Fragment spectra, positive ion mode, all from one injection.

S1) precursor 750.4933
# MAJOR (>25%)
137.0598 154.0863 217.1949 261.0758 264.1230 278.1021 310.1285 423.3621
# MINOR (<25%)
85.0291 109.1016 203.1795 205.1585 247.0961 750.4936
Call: Tentative composition C45H68NO8+. (p = 0.65). RT = 5.8 min.
Peak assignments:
  85.0291: C4H5O2+
  109.1016: C8H13+
  137.0598: C8H9O2+
  154.0863: C8H12NO2+
  203.1795: C15H23+
  205.1585: C14H21O+
  217.1949: C16H25+
  247.0961: C14H15O4+
  261.0758: C14H13O5+
  264.1230: C14H18NO4+
  278.1021: C14H16NO5+
  310.1285: C15H20NO6+
  423.3621: C30H47O+
  750.4936: C45H68NO8+ precursor

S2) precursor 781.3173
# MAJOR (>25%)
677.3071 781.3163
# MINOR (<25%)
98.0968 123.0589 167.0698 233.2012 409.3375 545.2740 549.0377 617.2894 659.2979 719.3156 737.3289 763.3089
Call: Mass differences fit H2O to 763.3089, CO2 to 737.3289. Fragments with one fitting formula: 98.0968 C6H12N+. No confident formula. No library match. RT = 5.8 min

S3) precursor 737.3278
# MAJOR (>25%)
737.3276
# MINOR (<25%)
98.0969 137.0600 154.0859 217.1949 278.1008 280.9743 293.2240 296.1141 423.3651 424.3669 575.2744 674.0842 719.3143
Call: Mass differences fit C6H10O5 to 575.2744. Fragments with one fitting formula: 98.0969 C6H12N+. No confident formula. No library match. RT = 5.9 min

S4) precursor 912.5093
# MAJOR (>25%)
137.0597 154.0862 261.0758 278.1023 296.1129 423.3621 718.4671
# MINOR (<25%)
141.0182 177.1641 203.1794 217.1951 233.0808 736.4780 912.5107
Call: Mass differences fit C6H8O6 to 736.4780. Fragments with one fitting formula: 154.0862 C8H12NO2+. No confident formula. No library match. RT = 6.0 min

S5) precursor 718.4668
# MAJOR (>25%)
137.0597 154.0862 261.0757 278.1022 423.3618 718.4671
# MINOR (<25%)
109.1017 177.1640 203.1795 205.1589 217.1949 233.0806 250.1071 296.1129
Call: Fragments with one fitting formula: 154.0862 C8H12NO2+, 109.1017 C8H13+. Candidate ion formulas, none certain: C44H64NO7+ (score 0.38, explains 100%); C37H69NO10P+ (score 0.24, explains 100%). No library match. RT = 6.0 min

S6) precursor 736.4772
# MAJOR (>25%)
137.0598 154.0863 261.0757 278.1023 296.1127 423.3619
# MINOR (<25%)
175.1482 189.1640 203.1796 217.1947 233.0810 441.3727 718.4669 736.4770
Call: Tentative composition C44H66NO8+. (p = 0.65). RT = 6.0 min.
Peak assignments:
  137.0598: C8H9O2+
  154.0863: C8H12NO2+
  175.1482: C13H19+
  189.1640: C14H21+
  203.1796: C15H23+
  217.1947: C16H25+
  233.0810: C13H13O4+
  261.0757: C14H13O5+
  278.1023: C14H16NO5+
  296.1127: C14H18NO6+
  423.3619: C30H47O+
  441.3727: C30H49O2+
  718.4669: C44H64NO7+ (H2O lost)
  736.4770: C44H66NO8+ precursor

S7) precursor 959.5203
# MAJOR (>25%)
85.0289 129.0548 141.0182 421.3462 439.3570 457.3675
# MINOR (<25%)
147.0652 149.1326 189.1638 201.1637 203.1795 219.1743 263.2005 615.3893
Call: Tentatively soyasaponin A3, CC1OC(OC2C(OC3C(OC4CCC5(C)C(CCC6(C)C5CC=C5C7CC(C)(C)C(O)C(O)C7(C)CCC56C)C4(C)CO)OC(C(=O)O)C(O)C3O)OC(CO)C(O)C2O)C(O)C(O)C1O or a related isomer (C48H78O19, [M+H]+). (p = 0.53). RT = 6.0 min.
Peak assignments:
  85.0289: C4H5O2+
  129.0548: C6H9O3+
  141.0182: C6H5O4+
  147.0652: C6H11O4+
  149.1326: C11H17+
  189.1638: C14H21+
  201.1637: C15H21+
  203.1795: C15H23+
  219.1743: C15H23O+
  263.2005: C17H27O2+
  421.3462: C30H45O+
  439.3570: C30H47O2+
  457.3675: C30H49O3+
  615.3893: C36H55O8+
Possible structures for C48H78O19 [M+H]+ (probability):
  CC1OC(OC2C(OC3C(OC4CCC5(C)C(CCC6(C)C5CC=C5C7CC(C)(CO)CC(O)C7(C)CCC56C)C4(C)CO)OC(C(=O)O)C(O)C3O)OC(CO)C(O)C2O)C(O)C(O)C1O 20%
  soyasaponin A3, CC1OC(OC2C(OC3C(OC4CCC5(C)C(CCC6(C)C5CC=C5C7CC(C)(C)C(O)C(O)C7(C)CCC56C)C4(C)CO)OC(C(=O)O)C(O)C3O)OC(CO)C(O)C2O)C(O)C(O)C1O 10%
  something else 70%

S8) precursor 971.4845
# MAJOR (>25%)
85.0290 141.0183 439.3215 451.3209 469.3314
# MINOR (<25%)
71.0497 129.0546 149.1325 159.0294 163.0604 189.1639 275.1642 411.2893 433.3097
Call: Tentatively CC1OC(OC2C(OC3C(OC4CCC5(C)C(CCC6(C)C5CC=C5C7CC(C)(C(=O)O)CC(=O)C7(C)CCC56C)C4(C)CO)OC(C(=O)O)C(O)C3O)OC(CO)C(O)C2O)C(O)C(O)C1O or a related isomer (C48H74O20, [M+H]+). (p = 0.51). RT = 6.0 min.
Peak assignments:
  71.0497: C4H7O+
  85.0290: C4H5O2+
  129.0546: C6H9O3+
  141.0183: C6H5O4+
  149.1325: C11H17+
  159.0294: C6H7O5+
  163.0604: C6H11O5+
  189.1639: C14H21+
  275.1642: C17H23O3+
  411.2893: C27H39O3+
  433.3097: C30H41O2+
  439.3215: C29H43O3+
  451.3209: C30H43O3+
  469.3314: C30H45O4+

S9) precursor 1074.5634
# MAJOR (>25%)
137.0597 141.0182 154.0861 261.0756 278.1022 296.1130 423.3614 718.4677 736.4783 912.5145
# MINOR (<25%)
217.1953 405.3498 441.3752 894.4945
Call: Mass differences fit C6H10O5 to 912.5145. Fragments with one fitting formula: 154.0861 C8H12NO2+. No confident formula. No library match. RT = 6.1 min

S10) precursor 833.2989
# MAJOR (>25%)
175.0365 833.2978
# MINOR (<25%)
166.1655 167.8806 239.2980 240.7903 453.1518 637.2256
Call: Likely formula C42H50O16 ([M+Na]+, ion C42H50NaO16+). (p = 0.82). RT = 6.1 min.
Peak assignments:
  175.0365: C8H8NaO3+
  453.1518: C23H26NaO8+
  833.2978: C42H50NaO16+ precursor
Possible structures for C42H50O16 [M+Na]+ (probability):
  COc1cc(C(O)C(CO)Oc2c(OC)cc(C3OCC4C(c5cc(OC)c(OC(CO)C(O)c6ccc(O)c(OC)c6)c(OC)c5)OCC34)cc2OC)ccc1O 22%
  COc1cc(C(O)C(CO)Oc2ccc(C(O)C(CO)Oc3c(OC)cc(C4OCC5C(c6cc(OC)c(O)c(OC)c6)OCC45)cc3OC)cc2OC)ccc1O 6%
  COc1cc(C(O)C(CO)Oc2c(OC)cc(C(O)C(CO)Oc3c(OC)cc(C4Oc5c(OC)cc(C=CCO)cc5C4CO)cc3OC)cc2OC)ccc1O 5%
  COc1cc(C(O)C(CO)Oc2c(OC)cc(C3OCC4C(c5cc(OC)c(OC(CO)C(O)c6cccc(O)c6OC)c(OC)c5)OCC34)cc2OC)ccc1O 4%
  something else 63%

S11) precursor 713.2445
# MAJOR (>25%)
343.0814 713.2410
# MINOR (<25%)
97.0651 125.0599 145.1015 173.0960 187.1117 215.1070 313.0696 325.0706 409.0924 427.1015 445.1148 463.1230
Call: Candidate ion formulas, none certain: C36H41O15+ (score 0.60, explains 96%). Top candidate: [M+H]+ of C36H40O15. If C36H41O15+: peaks explained: 463.1230 C22H23O11+, 445.1148 C22H21O10+, 427.1015 C22H19O9+, 409.0924 C22H17O8+, 343.0814 C18H15O7+, 325.0706 C18H13O6+, 313.0696 C17H13O6+, 215.1070 C14H15O2+, 187.1117 C13H15O+, 173.0960 C12H13O+, 145.1015 C11H13+, 125.0599 C7H9O2+, 97.0651 C6H9O+. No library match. RT = 6.1 min

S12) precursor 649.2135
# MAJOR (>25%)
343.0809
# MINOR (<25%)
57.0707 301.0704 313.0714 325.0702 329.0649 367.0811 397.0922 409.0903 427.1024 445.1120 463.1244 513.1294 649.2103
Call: Tentative composition C31H37O15+. (p = 0.51). RT = 6.1 min.
Peak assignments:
  57.0707: C4H9+
  301.0704: C16H13O6+
  313.0714: C17H13O6+
  325.0702: C18H13O6+
  329.0649: C17H13O7+
  343.0809: C18H15O7+
  367.0811: C20H15O7+
  397.0922: C21H17O8+
  409.0903: C22H17O8+
  427.1024: C22H19O9+
  445.1120: C22H21O10+
  463.1244: C22H23O11+ (C9H14O4 lost)
  649.2103: C31H37O15+ precursor

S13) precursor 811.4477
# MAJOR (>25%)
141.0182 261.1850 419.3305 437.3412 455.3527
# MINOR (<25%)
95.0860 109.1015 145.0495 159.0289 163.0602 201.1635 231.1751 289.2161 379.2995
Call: Likely formula C42H66O15 ([M+H]+, ion C42H67O15+). (p = 0.81). RT = 6.1 min.
Peak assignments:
  95.0860: C7H11+
  109.1015: C8H13+
  141.0182: C6H5O4+
  145.0495: C6H9O4+
  159.0289: C6H7O5+
  163.0602: C6H11O5+
  201.1635: C15H21+
  231.1751: C16H23O+
  261.1850: C17H25O2+
  289.2161: C19H29O2+
  379.2995: C27H39O+
  419.3305: C30H43O+
  437.3412: C30H45O2+
  455.3527: C30H47O3+
Possible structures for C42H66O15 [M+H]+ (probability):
  Azukisaponin III, CC1(C(=O)O)CCC2(C)CCC3(C)C(=CCC4C5(C)CCC(OC6OC(C(=O)O)C(O)C(O)C6OC6OC(CO)C(O)C(O)C6O)C(C)(CO)C5CCC43C)C2C1 12%
  something else 88%

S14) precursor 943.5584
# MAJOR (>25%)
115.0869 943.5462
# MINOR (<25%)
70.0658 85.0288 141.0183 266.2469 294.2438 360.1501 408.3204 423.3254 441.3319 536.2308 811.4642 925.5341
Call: Fragments with one fitting formula: 141.0183 C6H5O4+, 115.0869 C5H11N2O+, 85.0288 C4H5O2+, 70.0658 C4H8N+. No confident formula. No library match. RT = 6.2 min

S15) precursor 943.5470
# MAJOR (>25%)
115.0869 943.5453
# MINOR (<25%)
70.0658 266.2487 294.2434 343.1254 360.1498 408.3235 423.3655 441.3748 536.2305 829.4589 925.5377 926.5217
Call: Mass differences fit NH3 to 926.5217, H2O to 925.5377. Fragments with one fitting formula: 115.0869 C5H11N2O+, 70.0658 C4H8N+. No confident formula. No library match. RT = 6.2 min

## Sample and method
Organism: Cytisus scoparius
Acquired on: Orbitrap Fusion
Run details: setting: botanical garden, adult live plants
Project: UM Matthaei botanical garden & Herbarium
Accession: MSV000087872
